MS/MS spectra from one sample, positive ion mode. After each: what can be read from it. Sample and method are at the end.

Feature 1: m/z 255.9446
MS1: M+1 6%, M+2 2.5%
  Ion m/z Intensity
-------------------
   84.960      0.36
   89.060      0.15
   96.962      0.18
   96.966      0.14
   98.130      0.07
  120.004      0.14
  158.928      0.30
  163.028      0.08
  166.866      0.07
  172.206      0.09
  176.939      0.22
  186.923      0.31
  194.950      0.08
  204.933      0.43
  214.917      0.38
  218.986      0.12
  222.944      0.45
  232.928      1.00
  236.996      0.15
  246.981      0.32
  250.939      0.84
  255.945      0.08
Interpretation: Likely inorganic or metal-containing ion. Estimated probability 0.80. RT 2049 s. CE 27.5.

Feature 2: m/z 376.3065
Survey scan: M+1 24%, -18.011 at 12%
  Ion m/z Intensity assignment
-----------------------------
   68.030      0.11
   68.951      0.12
   71.948      0.12
   89.060      0.17
   90.977      0.21
   95.086      0.33  C7H11+
   96.965      0.58
  107.086      0.36  C8H11+
  109.102      0.23  C8H13+
  121.102      0.21  C9H13+
  135.117      1.00 C10H15+
  151.097      0.37 C6H15O4+
  164.921      0.23
  191.180      0.18 C14H23+
  232.929      0.15
  267.196      0.16
  275.282      0.15
Interpretation: Ion C20H42NO5+, likely [M+NH4]+ of C20H38O5; structure open. Estimated probability 0.75. RT 2049 s. CE 27.5.

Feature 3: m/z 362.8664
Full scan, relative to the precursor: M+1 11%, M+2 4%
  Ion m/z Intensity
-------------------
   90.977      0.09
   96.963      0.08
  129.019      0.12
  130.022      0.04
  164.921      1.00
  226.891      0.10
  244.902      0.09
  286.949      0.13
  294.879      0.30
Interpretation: Likely inorganic or metal-containing ion. Estimated probability 0.80. RT 2049 s. CE 27.5.

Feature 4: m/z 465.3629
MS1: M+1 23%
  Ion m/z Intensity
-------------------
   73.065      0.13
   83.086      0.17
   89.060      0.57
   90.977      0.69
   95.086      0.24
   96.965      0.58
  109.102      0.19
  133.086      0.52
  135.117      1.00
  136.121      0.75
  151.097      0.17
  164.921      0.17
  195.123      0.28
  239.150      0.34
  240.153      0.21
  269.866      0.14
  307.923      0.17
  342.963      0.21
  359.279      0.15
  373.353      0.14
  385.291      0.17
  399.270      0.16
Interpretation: By mass alone: 151.097 C6H15O4+, 135.117 C10H15+, 133.086 C6H13O3+, 109.102 C8H13+, 95.086 C7H11+, 89.060 C4H9O2+, 83.086 C6H11+, 73.065 C4H9O+. Possible markers: 133.086 (polyethylene glycol unit), 89.060 (polyethylene glycol unit). RT 2046 s. CE 27.5.

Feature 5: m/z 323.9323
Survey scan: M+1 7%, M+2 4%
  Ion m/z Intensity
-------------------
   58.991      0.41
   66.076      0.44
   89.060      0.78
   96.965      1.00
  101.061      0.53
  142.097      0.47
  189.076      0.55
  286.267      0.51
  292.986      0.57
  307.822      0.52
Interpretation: Likely inorganic or metal-containing ion. A better scan would help confirm this. Estimated probability 0.78. RT 2046 s. CE 27.5.

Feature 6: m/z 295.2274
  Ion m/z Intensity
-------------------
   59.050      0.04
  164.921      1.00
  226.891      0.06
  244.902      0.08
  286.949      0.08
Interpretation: Best ion formula, uncertain: C18H31O3+. Some main peaks are unassigned, so the spectrum may be mixed. The spectrum may be mixed. RT 2046 s. CE 27.5.

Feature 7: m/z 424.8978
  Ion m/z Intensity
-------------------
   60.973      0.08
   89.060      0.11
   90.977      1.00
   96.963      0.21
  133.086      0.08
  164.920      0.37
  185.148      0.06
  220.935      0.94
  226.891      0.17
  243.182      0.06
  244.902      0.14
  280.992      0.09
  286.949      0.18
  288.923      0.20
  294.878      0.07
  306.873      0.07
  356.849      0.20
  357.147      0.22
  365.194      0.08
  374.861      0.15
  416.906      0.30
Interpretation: Likely inorganic or metal-containing ion. Estimated probability 0.80. The spectrum may be mixed. RT 2049 s. CE 27.5.

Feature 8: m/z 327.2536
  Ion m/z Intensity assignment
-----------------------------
   57.071      0.49   C4H9+
   67.055      0.11   C5H7+
   69.071      0.09   C5H9+
   71.086      0.11  C5H11+
   81.071      0.17   C6H9+
   83.086      0.15  C6H11+
   89.060      0.32
   95.086      0.14  C7H11+
   96.964      0.23
   97.102      0.14  C7H13+
   98.985      1.00
  107.086      0.11  C8H11+
  109.102      0.24  C8H13+
  123.117      0.11  C9H15+
  127.112      0.19 C8H15O+
  133.086      0.17
  145.123      0.09 C8H17O2+
  149.118      0.08 C7H17O3+
  153.070      0.13
  159.042      0.38
  233.037      0.16
  327.253      0.17 precursor
Interpretation: Best ion formula, uncertain: C19H35O4+. May be an in-source fragment. Estimated probability 0.72. The spectrum may be mixed. RT 2049 s. CE 27.5.

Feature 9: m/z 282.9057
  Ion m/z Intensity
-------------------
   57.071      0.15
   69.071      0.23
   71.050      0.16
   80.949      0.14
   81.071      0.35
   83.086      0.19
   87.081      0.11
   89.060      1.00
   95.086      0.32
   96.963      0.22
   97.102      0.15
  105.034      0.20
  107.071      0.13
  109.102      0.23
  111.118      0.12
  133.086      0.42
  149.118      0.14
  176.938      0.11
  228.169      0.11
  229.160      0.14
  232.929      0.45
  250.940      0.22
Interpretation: By mass alone: 81.071 C6H9+, 71.050 C4H7O+. The spectrum may be mixed. RT 2045 s. CE 27.5.

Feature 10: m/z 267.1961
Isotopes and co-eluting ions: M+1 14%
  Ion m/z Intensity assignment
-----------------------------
   81.071      0.14   C6H9+
   95.086      0.17  C7H11+
   96.964      0.14
   98.985      1.00
  107.086      0.11  C8H11+
  109.102      0.12  C8H13+
  121.102      0.10  C9H13+
  133.101      0.14 C10H13+
  135.117      0.10 C10H15+
  137.096      0.10 C9H13O+
  147.117      0.13 C11H15+
  151.112      0.11 C10H15O+
  159.042      0.39
  163.148      0.11 C12H19+
  165.128      0.10 C11H17O+
  189.164      0.15 C14H21+ (loss of C2H6O3)
  203.180      0.13 C15H23+ (loss of CH2O2 + H2O)
  213.164      0.12 C16H21+ (loss of 3 H2O)
  221.190      0.14 C15H25O+ (loss of CH2O2)
  231.175      0.16 C16H23O+ (loss of 2 H2O)
  249.186      0.30 C16H25O2+ (loss of H2O)
  267.196      0.24 precursor
Interpretation: The ion is C16H27O3+. Estimated probability 0.96. RT 2045 s. CE 27.5.

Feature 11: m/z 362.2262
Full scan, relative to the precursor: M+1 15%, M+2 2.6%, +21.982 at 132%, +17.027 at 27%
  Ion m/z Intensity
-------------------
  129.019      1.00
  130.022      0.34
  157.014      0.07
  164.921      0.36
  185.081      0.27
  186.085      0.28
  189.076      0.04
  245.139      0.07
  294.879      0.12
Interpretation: [M+H]+ of C18H32O7, probably Tributyl citrate, CCCCOC(=O)CC(O)(CC(=O)OCCCC)C(=O)OCCCC. Likely class: Carboxylic acids and derivatives. What was isolated is the M+1 isotope of that ion. Estimated probability 0.77. RT 2050 s. CE 27.5.

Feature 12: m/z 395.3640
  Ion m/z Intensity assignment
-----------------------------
   55.996      0.05
   65.904      0.05
   80.948      0.07
   89.060      0.14
   96.965      0.18
  107.086      0.05  C8H11+
  133.086      0.18
  135.003      0.05
  135.117      0.14 C10H15+
  150.186      0.05
  173.828      0.05
  197.202      0.41 C12H25N2+
  213.028      0.05
  221.802      0.05
  226.927      0.04
  283.175      0.07
  377.353      0.76 C24H45N2O+ (loss of H2O)
  395.364      1.00 precursor
Interpretation: Best ion formula, uncertain: C24H47N2O2+. Estimated probability 0.72. The spectrum may be mixed. RT 2050 s. CE 27.5.

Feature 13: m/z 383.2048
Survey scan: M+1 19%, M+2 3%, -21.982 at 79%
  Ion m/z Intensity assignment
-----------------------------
  164.921      0.03
  207.063      0.01 C9H12NaO4+
  267.121      0.06 C12H20NaO5+
  281.136      0.05 C13H22NaO5+
  327.142      0.21 C14H24NaO7+ (loss of C4H8)
  383.204      1.00 precursor
Interpretation: [M+Na]+ of C18H32O7, probably Tributyl citrate, CCCCOC(=O)CC(O)(CC(=O)OCCCC)C(=O)OCCCC. Likely class: Carboxylic acids and derivatives. Estimated probability 0.88. RT 2047 s. CE 27.5.
Structure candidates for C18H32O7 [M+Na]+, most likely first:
- Tributyl citrate, CCCCOC(=O)CC(O)(CC(=O)OCCCC)C(=O)OCCCC (88%)
- tris(2-methylpropyl) 2-hydroxypropane-1,2,3-tricarboxylate, CC(C)COC(=O)CC(O)(CC(=O)OCC(C)C)C(=O)OCC(C)C (6%)
- none of these (6%)

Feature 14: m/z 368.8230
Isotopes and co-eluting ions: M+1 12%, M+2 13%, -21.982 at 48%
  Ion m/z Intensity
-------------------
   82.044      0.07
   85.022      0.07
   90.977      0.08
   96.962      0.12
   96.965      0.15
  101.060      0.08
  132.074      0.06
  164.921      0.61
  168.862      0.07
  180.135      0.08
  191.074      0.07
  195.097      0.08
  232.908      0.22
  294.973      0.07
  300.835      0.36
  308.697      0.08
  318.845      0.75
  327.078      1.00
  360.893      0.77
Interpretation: Likely inorganic or metal-containing ion. Estimated probability 0.80. RT 2047 s. CE 27.5.

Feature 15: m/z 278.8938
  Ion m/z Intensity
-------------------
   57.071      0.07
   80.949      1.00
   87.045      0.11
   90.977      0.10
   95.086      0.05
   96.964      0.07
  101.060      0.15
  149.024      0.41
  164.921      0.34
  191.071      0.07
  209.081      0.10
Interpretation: No confident match or formula. The spectrum may be mixed. RT 2046 s. CE 27.5.

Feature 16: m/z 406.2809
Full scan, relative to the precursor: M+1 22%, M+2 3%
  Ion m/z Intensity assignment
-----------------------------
   67.058      0.04
   96.964      0.29
  106.918      0.04
  129.019      0.59 C5H5O4+
  157.014      0.06 C6H5O5+
  164.921      0.06
  178.884      0.06
  185.081      1.00 C9H13O4+
  212.119      0.19
  245.139      0.19 C12H21O5+
  259.155      0.11 C13H23O5+
  303.671      0.05
Interpretation: Tentatively CCCCCCOC(=O)C(O)(CC(=O)OCCCC)CC(=O)OCCCC or a related isomer (C20H36O7, [M+NH4]+). Likely class: Carboxylic acids and derivatives. Estimated probability 0.52. RT 2048 s. CE 27.5.
Structure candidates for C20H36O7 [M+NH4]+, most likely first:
- CCCCCCOC(=O)C(O)(CC(=O)OCCCC)CC(=O)OCCCC (24%)
- CCCCCCOC(=O)CC(O)(CC(=O)OCCCC)C(=O)OCCCC (in silico) (7%)
- none of these (69%)

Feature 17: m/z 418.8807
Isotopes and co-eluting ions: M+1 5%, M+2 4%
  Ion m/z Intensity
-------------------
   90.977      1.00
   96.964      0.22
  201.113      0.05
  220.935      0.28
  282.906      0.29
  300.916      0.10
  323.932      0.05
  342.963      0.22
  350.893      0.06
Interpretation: Likely inorganic or metal-containing ion. Estimated probability 0.80. RT 2050 s. CE 27.5.

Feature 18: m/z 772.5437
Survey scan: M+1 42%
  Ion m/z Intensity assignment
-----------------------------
   69.071      0.07   C5H9+
   83.086      0.12  C6H11+
   89.060      0.66 C4H9O2+
   93.070      0.09   C7H9+
   96.962      0.15
   96.966      0.14
  107.071      0.06 C4H11O3+
  107.086      0.32  C8H11+
  109.102      0.06  C8H13+
  119.086      0.06  C9H11+
  121.102      0.27  C9H13+
  133.086      0.81 C6H13O3+
  135.117      1.00 C10H15+
  149.118      0.13 C7H17O3+
  149.133      0.10 C11H17+
  177.112      0.16 C8H17O4+
  184.074      0.06
  191.180      0.20 C14H23+
  239.149      0.08 C10H23O6+
  449.909      0.06
  558.552      0.06
  706.134      0.05
Interpretation: Best ion formula, uncertain: C38H78NO14+. This spectrum alone may not be enough to confirm it. Estimated probability 0.80. RT 2051 s. CE 27.5.

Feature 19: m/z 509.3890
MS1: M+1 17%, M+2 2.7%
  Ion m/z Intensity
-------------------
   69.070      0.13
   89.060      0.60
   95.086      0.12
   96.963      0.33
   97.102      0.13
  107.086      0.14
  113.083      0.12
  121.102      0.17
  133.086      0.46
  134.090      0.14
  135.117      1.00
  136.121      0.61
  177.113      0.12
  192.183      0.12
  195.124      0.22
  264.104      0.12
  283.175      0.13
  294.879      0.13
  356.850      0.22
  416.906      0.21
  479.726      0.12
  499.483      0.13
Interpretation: Ion C26H54NO8+, likely [M+NH4]+ of C26H50O8; structure open. What was isolated is the M+1 isotope of that ion. Estimated probability 0.72. RT 2049 s. CE 27.5.

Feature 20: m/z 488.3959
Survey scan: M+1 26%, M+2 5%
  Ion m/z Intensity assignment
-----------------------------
   57.071      0.46   C4H9+
   80.948      0.11
   89.060      0.09
   90.977      0.19
   95.086      0.23  C7H11+
   96.962      0.16
   96.965      0.15
  103.999      0.06
  109.101      0.07  C8H13+
  126.078      0.06
  127.112      0.53 C8H15O+
  145.123      0.17 C8H17O2+
  294.879      0.22
  313.272      0.08
  327.253      1.00 C19H35O4+
  351.209      0.09
  363.137      0.07
  373.814      0.08
  453.357      0.08
Interpretation: Best ion formula, uncertain: C27H54NO6+. RT 2046 s. CE 27.5.

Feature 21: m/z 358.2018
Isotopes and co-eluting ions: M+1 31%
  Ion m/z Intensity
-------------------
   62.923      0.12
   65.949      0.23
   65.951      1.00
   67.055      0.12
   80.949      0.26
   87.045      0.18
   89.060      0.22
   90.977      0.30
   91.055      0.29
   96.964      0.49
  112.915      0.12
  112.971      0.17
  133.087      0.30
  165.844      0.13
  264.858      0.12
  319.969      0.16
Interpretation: Best ion formula, uncertain: C21H28NO4+. A better scan would help confirm this. Some main peaks are unassigned, so the spectrum may be mixed. RT 2047 s. CE 27.5.

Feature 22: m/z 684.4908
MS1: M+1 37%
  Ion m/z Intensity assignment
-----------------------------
   57.071      0.05   C4H9+
   69.071      0.06   C5H9+
   83.086      0.13  C6H11+
   89.060      0.59 C4H9O2+
   93.070      0.08   C7H9+
   95.086      0.08  C7H11+
   96.963      0.04
   96.966      0.04
  107.071      0.04 C4H11O3+
  107.086      0.20  C8H11+
  109.102      0.04  C8H13+
  121.102      0.18  C9H13+
  133.086      0.58 C6H13O3+
  135.117      1.00 C10H15+
  149.118      0.09 C7H17O3+
  149.133      0.10 C11H17+
  177.113      0.11 C8H17O4+
  191.180      0.18 C14H23+
  195.123      0.05 C8H19O5+
  239.149      0.05 C10H23O6+
  283.176      0.05 C12H27O7+
  350.892      0.07
Interpretation: Best ion formula, uncertain: C34H70NO12+. Estimated probability 0.70. RT 2048 s. CE 27.5.
Structure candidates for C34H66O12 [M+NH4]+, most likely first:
- CC(C)CC(C)(C#CC(C)(CC(C)C)OCCOCCOCCOCCOCCO)OCCOCCOCCOCCOCCO (21%)
- none of these (79%)

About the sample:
Source: Homo sapiens
Acquired on: Thermo Q Exactive Orbitrap
Sample: material: adipose tissue; clinical group: healthy; extract: acetonitrile phase (polar lipids); chromatography: Reversed phase; Thermo Accucore C18 (150 x 2.1mm,2.6um); extraction phase: ACN; sample source: Gluteal WAT
Study: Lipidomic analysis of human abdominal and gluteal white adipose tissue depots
